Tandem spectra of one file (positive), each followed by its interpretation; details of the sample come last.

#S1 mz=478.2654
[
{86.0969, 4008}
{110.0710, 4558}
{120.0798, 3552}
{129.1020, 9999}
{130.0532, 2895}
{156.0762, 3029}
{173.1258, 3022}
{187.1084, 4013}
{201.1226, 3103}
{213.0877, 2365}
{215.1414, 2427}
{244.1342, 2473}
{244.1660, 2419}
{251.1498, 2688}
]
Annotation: Fragments with one fitting formula: 156.0762 C6H10N3O2+, 129.1020 C6H13N2O+, 110.0710 C5H8N3+. RT 3.8 min.

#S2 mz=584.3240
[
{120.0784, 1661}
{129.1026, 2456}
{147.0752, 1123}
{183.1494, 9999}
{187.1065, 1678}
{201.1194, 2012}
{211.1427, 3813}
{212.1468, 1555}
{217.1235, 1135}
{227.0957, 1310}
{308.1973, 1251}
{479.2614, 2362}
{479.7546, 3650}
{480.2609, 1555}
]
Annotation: No confident match or formula. RT 3.9 min.

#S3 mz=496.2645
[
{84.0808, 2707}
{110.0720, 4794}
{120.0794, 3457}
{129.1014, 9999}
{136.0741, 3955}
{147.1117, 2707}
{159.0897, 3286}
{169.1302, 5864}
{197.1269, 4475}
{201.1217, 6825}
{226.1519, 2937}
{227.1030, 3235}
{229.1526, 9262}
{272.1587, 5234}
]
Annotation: Fragments with one fitting formula: 84.0808 C5H10N+. RT 3.8 min.

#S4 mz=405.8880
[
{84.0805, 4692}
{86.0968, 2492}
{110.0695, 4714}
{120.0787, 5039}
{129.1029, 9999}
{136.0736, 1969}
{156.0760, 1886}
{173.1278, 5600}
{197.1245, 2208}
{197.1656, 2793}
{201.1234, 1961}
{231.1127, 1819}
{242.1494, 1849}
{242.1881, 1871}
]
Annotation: Fragments with one fitting formula: 173.1278 C8H17N2O2+, 156.0760 C6H10N3O2+, 84.0805 C5H10N+. RT 3.9 min.

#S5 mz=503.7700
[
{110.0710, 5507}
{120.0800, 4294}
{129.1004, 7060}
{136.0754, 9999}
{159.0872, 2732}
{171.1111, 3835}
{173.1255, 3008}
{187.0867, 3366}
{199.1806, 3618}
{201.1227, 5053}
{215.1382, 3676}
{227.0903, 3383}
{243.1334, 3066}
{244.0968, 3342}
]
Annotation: Fragments with one fitting formula: 136.0754 C8H10NO+, 120.0800 C8H10N+, 110.0710 C5H8N3+. RT 3.8 min.

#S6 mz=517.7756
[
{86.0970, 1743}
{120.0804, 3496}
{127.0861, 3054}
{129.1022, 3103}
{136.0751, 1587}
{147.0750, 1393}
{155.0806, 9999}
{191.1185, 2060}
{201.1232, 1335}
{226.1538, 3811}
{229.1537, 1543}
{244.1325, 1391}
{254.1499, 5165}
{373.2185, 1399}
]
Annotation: Fragments with one fitting formula: 136.0751 C8H10NO+, 129.1022 C6H13N2O+, 127.0861 C6H11N2O+, 120.0804 C8H10N+. RT 3.9 min.

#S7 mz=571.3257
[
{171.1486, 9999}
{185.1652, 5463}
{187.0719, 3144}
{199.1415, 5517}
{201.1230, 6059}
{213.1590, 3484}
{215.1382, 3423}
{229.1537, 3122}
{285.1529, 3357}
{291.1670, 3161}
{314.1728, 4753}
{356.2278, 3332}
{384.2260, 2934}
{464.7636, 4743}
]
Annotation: Fragments with one fitting formula: 171.1486 C9H19N2O+. RT 3.9 min.

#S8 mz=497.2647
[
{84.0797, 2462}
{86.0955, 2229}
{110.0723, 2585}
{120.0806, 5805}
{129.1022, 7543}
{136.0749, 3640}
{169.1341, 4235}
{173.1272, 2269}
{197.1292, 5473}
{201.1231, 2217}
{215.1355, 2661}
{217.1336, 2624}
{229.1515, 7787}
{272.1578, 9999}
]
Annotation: Best ion formula, uncertain: C28H37N2O6+. A better scan would help confirm this. RT 3.8 min.

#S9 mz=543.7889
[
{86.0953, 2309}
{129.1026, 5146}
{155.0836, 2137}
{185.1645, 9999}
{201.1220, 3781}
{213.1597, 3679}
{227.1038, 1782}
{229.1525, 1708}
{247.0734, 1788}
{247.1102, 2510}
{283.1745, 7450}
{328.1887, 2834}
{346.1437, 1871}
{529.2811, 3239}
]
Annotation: No confident match or formula. RT 3.9 min.

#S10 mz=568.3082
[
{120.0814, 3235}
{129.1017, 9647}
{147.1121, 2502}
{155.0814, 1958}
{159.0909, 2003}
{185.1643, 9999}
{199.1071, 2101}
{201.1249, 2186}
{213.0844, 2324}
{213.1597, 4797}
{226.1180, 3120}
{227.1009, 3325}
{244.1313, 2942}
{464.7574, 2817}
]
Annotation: Fragments with one fitting formula: 159.0909 C10H11N2+, 155.0814 C7H11N2O2+, 147.1121 C6H15N2O2+, 129.1017 C6H13N2O+. RT 3.9 min.

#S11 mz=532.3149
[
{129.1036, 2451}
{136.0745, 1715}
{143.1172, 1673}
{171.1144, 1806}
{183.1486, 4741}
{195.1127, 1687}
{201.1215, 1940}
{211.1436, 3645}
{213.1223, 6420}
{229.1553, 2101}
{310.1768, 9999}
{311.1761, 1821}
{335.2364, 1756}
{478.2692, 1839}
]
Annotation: Fragments with one fitting formula: 143.1172 C7H15N2O+. RT 3.9 min.

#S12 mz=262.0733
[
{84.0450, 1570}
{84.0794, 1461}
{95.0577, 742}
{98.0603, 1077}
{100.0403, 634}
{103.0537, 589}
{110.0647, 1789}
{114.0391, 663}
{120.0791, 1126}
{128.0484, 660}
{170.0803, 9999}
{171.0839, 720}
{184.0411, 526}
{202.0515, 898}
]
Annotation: Fragments with one fitting formula: 103.0537 C8H7+, 98.0603 C5H8NO+. RT 3.8 min.

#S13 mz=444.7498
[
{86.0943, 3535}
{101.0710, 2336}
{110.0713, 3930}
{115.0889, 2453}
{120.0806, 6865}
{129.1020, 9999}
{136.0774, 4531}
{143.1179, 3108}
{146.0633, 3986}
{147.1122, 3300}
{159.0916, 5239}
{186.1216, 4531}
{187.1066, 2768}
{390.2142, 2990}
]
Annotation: Fragments with one fitting formula: 159.0916 C10H11N2+, 147.1122 C6H15N2O2+, 129.1020 C6H13N2O+, 120.0806 C8H10N+, 110.0713 C5H8N3+. RT 3.9 min.

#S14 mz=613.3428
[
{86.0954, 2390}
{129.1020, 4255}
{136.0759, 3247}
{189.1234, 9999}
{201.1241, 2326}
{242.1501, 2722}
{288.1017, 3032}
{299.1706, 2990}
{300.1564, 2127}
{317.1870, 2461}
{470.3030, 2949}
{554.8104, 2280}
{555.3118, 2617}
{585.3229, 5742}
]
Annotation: Fragments with one fitting formula: 136.0759 C8H10NO+, 129.1020 C6H13N2O+. RT 3.9 min.

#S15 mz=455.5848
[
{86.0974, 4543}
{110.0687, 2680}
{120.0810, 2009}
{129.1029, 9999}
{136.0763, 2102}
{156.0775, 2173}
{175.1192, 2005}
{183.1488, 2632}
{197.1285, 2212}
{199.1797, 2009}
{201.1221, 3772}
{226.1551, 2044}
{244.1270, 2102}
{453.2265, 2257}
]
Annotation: Fragments with one fitting formula: 120.0810 C8H10N+. RT 3.8 min.

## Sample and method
Organism: Mus musculus
Mass spectrometer: maXis
Sample: method: C18 reverse phase, ESI positive, maXis Impact HD; health: healthy; material: duodenum; treatment: gavage of Taurocholic acid; extract: methanol-water (7:3); background: antibiotic treated (ampicillin, vancomycin, neomycin, metronidazole)
Project: Antibiotic Mice All Tissue
Repository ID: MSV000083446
